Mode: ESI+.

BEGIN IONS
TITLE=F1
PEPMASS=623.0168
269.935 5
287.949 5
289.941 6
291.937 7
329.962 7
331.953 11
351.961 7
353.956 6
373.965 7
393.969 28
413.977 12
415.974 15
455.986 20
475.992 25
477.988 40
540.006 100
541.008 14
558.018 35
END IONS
Reads as inorganic or metal-containing ion. Retention time: 10.6 min.

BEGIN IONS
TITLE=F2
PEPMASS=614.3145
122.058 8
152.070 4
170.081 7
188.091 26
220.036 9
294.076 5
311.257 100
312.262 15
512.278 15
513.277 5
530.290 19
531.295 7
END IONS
Candidate ion formulas, none certain: C37H44NO7+ (score 0.12, explains 95%). Retention time: 10.8 min.

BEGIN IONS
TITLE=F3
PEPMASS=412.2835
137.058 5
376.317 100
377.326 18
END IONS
Best ion formula, uncertain: C24H39NNaO3+. This ion alone may not settle the call. Much of the strong signal is not assigned to this ion. Retention time: 12.3 min.

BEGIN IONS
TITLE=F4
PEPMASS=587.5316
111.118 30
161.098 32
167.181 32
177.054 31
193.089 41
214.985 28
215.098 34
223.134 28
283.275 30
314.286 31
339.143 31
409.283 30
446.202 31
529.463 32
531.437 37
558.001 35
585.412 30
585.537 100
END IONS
By mass alone: 167.181 C12H23+, 111.118 C8H15+. Retention time: 12.8 min.

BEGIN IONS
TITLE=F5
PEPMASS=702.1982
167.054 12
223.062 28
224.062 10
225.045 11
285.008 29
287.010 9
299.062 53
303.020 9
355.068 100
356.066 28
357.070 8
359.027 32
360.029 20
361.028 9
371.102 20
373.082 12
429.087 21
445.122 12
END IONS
Reads as siloxane background ion. Retention time: 12.8 min.

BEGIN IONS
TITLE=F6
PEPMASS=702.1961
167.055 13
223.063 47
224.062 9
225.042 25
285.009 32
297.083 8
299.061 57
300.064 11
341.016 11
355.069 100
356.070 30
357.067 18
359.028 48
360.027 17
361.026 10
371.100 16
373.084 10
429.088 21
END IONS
Reads as siloxane background ion. Retention time: 12.9 min.

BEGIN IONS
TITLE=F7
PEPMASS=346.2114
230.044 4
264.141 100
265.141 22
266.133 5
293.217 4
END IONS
Candidate ion formulas, none certain: C19H28N3O3+ (score 0.17, explains 66%). Retention time: 13.2 min.

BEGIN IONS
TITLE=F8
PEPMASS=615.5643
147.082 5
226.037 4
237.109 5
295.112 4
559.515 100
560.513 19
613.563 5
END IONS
Candidate ion formulas, none certain: C36H75N2O5+ (score 0.11, explains 72%). Retention time: 13.2 min.

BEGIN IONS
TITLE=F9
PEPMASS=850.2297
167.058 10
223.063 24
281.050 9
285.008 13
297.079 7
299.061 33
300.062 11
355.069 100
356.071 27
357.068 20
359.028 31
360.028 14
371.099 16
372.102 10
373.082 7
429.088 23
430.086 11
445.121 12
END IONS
Reads as siloxane background ion. Retention time: 13.4 min.

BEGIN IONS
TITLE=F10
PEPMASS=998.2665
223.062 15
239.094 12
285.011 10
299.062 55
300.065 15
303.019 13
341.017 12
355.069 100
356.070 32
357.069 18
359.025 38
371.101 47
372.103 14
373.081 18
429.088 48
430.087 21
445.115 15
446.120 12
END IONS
Reads as siloxane background ion. Retention time: 13.4 min.

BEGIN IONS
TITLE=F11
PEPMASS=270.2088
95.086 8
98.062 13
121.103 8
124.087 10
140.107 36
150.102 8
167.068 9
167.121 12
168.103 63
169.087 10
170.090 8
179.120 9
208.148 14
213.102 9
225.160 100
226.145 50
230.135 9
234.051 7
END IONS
By mass alone: 121.103 C9H13+, 98.062 C5H8NO+, 95.086 C7H11+. Retention time: 14.0 min.

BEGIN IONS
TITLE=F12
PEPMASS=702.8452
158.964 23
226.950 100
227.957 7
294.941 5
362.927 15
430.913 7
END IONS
Probably not a sample metabolite as such: salt cluster ion, C7H9N2O21Na9K+. Retention time: 14.2 min.

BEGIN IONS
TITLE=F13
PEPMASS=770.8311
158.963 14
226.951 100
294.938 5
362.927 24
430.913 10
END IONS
Probably not a sample metabolite as such: salt cluster ion, C8H13O23S2Na10+. A better scan would help confirm this. Retention time: 14.2 min.

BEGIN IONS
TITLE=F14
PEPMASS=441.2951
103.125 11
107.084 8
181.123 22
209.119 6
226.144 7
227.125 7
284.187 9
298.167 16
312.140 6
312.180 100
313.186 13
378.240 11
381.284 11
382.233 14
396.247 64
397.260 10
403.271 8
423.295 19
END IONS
Candidate ion formulas, none certain: C23H41N2O6+ (score 0.14, explains 87%). By mass alone: 103.125 C5H15N2+. Retention time: 14.2 min.

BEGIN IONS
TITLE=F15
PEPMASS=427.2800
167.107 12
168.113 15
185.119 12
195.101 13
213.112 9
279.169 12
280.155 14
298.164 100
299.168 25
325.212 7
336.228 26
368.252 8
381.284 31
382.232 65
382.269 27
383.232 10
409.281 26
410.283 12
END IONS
Candidate ion formulas, none certain: C22H39N2O6+ (score 0.13, explains 90%). Retention time: 14.3 min.

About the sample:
Species named by the depositors: Colostethus panamansis
Mass spectrometer: maXis
Extract: ethyl acetate
Medium: R2A broth
Setting: dorsal skin
Dataset: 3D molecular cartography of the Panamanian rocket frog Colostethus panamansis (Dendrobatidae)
Keywords: Colostethus panamansis, 3D molecular cartography, skin-associated bacteria
